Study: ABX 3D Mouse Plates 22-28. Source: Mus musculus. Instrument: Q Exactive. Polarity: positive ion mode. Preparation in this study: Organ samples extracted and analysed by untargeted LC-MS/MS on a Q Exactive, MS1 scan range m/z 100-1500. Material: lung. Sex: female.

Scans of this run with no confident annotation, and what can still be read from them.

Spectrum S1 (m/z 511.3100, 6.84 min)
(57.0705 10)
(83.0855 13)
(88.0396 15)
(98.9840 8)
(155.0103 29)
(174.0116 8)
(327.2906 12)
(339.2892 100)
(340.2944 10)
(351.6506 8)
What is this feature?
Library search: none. No confident formula. Small ions: 88.0396 C3H6NO2+, 83.0855 C6H11+, 57.0705 C4H9+.

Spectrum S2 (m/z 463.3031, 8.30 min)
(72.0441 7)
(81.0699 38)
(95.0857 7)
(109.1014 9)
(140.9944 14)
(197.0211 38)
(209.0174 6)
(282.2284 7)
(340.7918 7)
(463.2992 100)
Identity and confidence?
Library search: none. No confident formula. Small ions: 109.1014 C8H13+, 95.0857 C7H11+, 81.0699 C6H9+, 72.0441 C3H6NO+.

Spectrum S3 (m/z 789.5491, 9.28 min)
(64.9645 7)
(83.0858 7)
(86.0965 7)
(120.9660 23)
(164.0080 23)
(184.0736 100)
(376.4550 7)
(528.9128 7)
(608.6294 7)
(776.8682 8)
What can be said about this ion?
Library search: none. No confident formula. Small ions: 86.0965 C5H12N+, 83.0858 C6H11+.

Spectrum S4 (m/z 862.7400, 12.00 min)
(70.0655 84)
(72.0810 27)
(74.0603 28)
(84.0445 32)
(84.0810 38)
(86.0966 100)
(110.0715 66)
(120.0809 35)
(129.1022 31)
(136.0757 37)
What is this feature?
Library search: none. No confident formula. Small ions: 136.0757 C8H10NO+, 129.1022 C6H13N2O+, 120.0809 C8H10N+, 110.0715 C5H8N3+, 86.0966 C5H12N+, 84.0810 C5H10N+, 84.0445 C4H6NO+, 74.0603 C3H8NO+, 72.0810 C4H10N+, 70.0655 C4H8N+. Often a marker: 136.0757 (tyrosine immonium), 120.0809 (phenylalanine immonium), 110.0715 (histidine immonium); isomers are possible.
